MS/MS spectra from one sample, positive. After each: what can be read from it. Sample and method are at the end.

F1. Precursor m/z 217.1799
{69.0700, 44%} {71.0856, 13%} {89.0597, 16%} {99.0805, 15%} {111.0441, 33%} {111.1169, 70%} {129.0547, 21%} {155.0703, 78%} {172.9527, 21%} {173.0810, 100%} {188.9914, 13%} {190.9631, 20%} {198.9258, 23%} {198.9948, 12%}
Ion C12H25O3+, likely [M+H]+ of C12H24O3; structure open. RT 6.2 min.

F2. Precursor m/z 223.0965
{57.0847, 3%} {64.9892, 4%} {71.8983, 4%} {115.0018, 4%} {133.0081, 4%} {149.0235, 100%}[C8H5O3+ (C4H10O lost)] {163.0717, 4%} {177.0549, 33%}[C10H9O3+ (C2H6O lost)] {214.9094, 4%} {223.0945, 23%}[C12H15O4+ (precursor)]
Tentatively Diethyl phthalate, CCOC(=O)c1ccccc1C(=O)OCC (C12H14O4, [M+H]+). RT 5.8 min.
Structure candidates for C12H14O4 [M+H]+, most likely first: Diethyl phthalate, CCOC(=O)c1ccccc1C(=O)OCC: 0.61; none of these: 0.39

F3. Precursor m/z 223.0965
{84.9597, 4%} {105.0336, 5%}[C7H5O+] {133.0174, 4%} {134.9966, 4%} {149.0235, 100%}[C8H5O3+ (C4H10O lost)] {151.0276, 9%} {161.0124, 4%} {177.0439, 7%} {177.0548, 38%}[C10H9O3+ (C2H6O lost)] {179.0226, 10%} {205.0384, 5%} {205.0747, 16%} {214.0329, 10%} {223.0944, 7%}[C12H15O4+ (precursor)]
Tentatively Diethyl phthalate, CCOC(=O)c1ccccc1C(=O)OCC (C12H14O4, [M+H]+). Class: Benzene and substituted derivatives. RT 6.2 min.
Structure candidates for C12H14O4 [M+H]+, most likely first: Diethyl phthalate, CCOC(=O)c1ccccc1C(=O)OCC: 0.58; Monobutyl phthalate, CCCCOC(=O)c1ccccc1C(=O)O: 0.05; none of these: 0.37

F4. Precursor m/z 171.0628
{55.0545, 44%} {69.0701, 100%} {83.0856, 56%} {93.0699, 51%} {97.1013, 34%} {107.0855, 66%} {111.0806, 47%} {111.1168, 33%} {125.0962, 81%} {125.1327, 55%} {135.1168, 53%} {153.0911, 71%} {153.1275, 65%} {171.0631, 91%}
Ion C6H12NaO4+, likely [M+Na]+ of C6H12O4; structure open. RT 5.8 min.

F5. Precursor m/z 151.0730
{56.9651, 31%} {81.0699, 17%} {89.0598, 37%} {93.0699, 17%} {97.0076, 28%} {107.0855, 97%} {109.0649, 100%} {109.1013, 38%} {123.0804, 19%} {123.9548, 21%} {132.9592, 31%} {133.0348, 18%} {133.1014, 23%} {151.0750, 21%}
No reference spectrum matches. No confident formula. Low-mass fragments fit 109.0649 C7H9O+, 89.0598 C4H9O2+, 81.0699 C6H9+. RT 6.2 min.

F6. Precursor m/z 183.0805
{57.9174, 7%} {90.9767, 10%} {95.0856, 15%} {98.9842, 15%} {105.0336, 100%}[C7H5O+ (C6H6 lost)] {108.9362, 7%} {109.1013, 11%} {110.1191, 6%} {123.0804, 8%} {123.1168, 12%} {137.0964, 7%} {165.0899, 12%} {165.1633, 10%} {183.0805, 74%}[C13H11O+ (precursor)]
Tentatively Benzophenone, O=C(c1ccccc1)c1ccccc1 or a related isomer (C13H10O, [M+H]+). Class: Benzene and substituted derivatives. RT 5.8 min.
Structure candidates for C13H10O [M+H]+, most likely first: Benzophenone, O=C(c1ccccc1)c1ccccc1: 0.44; none of these: 0.56

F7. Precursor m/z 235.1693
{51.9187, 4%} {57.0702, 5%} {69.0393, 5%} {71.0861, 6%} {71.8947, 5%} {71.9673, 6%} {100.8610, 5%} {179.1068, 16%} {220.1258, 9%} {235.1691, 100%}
Ion C15H23O2+, likely [M+H]+ of C15H22O2; structure open. RT 5.8 min.

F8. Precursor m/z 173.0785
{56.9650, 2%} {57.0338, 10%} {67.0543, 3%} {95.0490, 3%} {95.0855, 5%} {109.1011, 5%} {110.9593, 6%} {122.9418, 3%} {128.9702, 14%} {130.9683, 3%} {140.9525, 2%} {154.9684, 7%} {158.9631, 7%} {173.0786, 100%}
Tentative composition C6H14NaO4+. This scan alone may not settle the call. RT 6.1 min.

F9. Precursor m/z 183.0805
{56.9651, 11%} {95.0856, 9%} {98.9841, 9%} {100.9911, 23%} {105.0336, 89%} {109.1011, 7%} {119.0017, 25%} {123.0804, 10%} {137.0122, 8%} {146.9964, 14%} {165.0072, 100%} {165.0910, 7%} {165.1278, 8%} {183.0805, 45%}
Ion formula C13H11O+; adduct and structure open. RT 6.2 min.

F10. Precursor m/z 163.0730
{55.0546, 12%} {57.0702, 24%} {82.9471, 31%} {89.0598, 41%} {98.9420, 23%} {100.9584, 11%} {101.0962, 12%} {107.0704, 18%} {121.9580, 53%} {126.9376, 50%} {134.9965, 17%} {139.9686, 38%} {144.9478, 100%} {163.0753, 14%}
Tentative composition C10H11O2+. Much of the strong signal is not assigned to this ion. RT 5.9 min.

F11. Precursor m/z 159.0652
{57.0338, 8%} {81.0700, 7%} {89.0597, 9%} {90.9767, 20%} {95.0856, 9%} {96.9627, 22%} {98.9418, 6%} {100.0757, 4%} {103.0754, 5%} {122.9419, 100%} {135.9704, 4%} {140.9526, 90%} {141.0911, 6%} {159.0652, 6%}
Ion formula C7H11O4+; adduct and structure open. This scan alone may not settle the call. RT 6.1 min.

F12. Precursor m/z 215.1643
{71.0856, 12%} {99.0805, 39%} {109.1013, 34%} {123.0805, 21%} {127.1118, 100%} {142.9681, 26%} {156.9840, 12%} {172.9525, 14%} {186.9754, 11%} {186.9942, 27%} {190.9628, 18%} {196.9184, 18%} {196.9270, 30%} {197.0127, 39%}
Tentative composition C12H23O3+. RT 6.2 min.

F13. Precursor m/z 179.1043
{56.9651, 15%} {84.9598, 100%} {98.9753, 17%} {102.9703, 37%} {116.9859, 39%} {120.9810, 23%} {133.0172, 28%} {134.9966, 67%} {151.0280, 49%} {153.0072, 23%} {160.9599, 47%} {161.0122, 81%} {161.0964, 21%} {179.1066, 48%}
Ion formula C9H16NaO2+; adduct and structure open. Another ion of the same compound would help confirm this. Much of the strong signal is not assigned to this ion. RT 6.2 min.

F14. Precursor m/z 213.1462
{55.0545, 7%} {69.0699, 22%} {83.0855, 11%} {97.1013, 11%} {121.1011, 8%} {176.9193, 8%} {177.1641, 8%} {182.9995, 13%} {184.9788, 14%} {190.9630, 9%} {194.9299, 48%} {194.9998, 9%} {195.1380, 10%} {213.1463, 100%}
Tentative composition C10H22NaO3+. Another ion of the same compound would help confirm this. RT 6.2 min.

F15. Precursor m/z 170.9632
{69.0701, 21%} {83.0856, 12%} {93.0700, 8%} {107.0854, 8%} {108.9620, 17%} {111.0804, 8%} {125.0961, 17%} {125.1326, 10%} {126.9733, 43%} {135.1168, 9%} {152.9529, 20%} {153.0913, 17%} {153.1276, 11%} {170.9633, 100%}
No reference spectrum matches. No confident formula. Neutral losses: H2O to 152.9529, CO2 to 126.9733. RT 5.9 min.

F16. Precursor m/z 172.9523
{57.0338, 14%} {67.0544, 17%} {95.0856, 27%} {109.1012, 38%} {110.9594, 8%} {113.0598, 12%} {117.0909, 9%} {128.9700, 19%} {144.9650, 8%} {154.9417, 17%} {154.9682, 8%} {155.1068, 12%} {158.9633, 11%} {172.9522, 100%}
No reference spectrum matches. No confident formula. Neutral losses: H2O to 154.9417. RT 6.2 min.

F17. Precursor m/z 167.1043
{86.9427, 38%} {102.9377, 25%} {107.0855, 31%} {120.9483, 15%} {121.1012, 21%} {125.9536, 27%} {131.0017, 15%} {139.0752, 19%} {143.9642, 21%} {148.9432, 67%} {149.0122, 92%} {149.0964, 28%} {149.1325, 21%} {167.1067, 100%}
Ion formula C10H15O2+; adduct and structure open. RT 6.2 min.

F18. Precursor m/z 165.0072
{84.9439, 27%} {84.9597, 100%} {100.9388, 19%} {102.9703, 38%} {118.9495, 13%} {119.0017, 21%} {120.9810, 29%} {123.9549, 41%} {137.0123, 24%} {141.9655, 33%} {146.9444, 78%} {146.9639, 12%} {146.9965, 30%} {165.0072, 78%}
Likely calcium adduct ion: CaC3H9O5+. RT 6.0 min.

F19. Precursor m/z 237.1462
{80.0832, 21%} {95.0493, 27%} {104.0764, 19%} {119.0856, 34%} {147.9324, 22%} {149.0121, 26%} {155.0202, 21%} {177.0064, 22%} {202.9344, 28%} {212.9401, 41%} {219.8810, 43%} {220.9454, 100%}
Ion formula C12H22NaO3+; adduct and structure open. Another ion of the same compound would help confirm this. Much of the strong signal is not assigned to this ion. RT 6.1 min.

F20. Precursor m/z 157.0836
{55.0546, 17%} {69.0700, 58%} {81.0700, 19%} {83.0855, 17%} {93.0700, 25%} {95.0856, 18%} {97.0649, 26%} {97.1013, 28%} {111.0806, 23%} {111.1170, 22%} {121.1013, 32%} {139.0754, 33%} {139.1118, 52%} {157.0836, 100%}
Ion C6H14NaO3+, likely [M+Na]+ of C6H14O3; structure open. RT 6.1 min.

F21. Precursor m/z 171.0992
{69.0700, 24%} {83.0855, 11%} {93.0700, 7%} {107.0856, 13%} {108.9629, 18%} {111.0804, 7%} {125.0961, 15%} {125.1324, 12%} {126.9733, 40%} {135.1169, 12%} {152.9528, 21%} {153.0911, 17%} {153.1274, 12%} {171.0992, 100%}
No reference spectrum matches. No confident formula. RT 6.1 min.

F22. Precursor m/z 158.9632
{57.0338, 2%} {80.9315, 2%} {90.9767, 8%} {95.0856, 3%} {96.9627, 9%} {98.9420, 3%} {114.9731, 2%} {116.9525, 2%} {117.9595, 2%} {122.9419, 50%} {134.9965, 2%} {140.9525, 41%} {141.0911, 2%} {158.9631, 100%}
Reads as inorganic or metal-containing ion. RT 6.0 min.

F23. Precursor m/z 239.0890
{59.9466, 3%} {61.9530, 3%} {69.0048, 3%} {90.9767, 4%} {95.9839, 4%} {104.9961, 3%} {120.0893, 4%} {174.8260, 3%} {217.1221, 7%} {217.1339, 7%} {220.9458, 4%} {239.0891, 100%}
Tentative composition C10H16NaO5+. Another ion of the same compound would help confirm this. RT 5.9 min.

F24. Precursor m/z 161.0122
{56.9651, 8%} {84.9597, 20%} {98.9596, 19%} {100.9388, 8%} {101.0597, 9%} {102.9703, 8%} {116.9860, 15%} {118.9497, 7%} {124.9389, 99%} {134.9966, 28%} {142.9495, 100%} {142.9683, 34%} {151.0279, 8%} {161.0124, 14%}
Reads as inorganic or metal-containing ion. RT 6.0 min.

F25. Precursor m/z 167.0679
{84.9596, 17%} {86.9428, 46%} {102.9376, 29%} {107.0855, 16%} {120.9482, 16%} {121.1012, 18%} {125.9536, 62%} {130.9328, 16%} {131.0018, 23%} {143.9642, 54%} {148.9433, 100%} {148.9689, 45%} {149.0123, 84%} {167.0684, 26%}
Tentative composition C7H12NaO3+. Another ion of the same compound would help confirm this. Much of the strong signal is not assigned to this ion. RT 5.9 min.

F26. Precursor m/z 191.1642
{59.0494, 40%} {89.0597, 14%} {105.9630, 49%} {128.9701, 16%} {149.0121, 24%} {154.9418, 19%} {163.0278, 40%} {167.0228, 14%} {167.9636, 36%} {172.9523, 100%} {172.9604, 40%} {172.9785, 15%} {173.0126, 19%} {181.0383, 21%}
Tentative composition C10H23O3+. This scan alone may not settle the call. Much of the strong signal is not assigned to this ion. RT 6.2 min.

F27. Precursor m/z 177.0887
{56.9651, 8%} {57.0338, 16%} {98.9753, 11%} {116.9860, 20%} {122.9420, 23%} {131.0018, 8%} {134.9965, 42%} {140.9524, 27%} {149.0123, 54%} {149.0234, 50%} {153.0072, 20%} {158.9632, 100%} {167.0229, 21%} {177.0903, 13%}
Ion formula C9H14NaO2+; adduct and structure open. Another ion of the same compound would help confirm this. Much of the strong signal is not assigned to this ion. RT 6.0 min.

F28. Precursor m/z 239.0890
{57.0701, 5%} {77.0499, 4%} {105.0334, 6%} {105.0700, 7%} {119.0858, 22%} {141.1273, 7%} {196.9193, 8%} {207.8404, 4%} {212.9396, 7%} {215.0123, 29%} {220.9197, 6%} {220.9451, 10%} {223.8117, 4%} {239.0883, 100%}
Tentative composition C10H16NaO5+. Another ion of the same compound would help confirm this. RT 6.2 min.

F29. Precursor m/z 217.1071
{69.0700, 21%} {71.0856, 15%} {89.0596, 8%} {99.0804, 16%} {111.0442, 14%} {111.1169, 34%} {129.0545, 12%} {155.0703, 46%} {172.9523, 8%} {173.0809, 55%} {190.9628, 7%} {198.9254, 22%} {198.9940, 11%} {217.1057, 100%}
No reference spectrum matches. Candidate ion formulas, none certain: C10H17O5+ (62% of fragment height). Top candidate: [M+H]+ of C10H16O5. If C10H17O5+: fragments: 173.0809 C8H13O4+, 155.0703 C8H11O3+, 129.0545 C6H9O3+, 111.1169 C8H15+, 111.0442 C6H7O2+, 99.0804 C6H11O+, 89.0596 C4H9O2+, 71.0856 C5H11+, 69.0700 C5H9+. RT 6.2 min.

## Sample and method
Method: laboratory 24
Run type: pooled QC
Dataset: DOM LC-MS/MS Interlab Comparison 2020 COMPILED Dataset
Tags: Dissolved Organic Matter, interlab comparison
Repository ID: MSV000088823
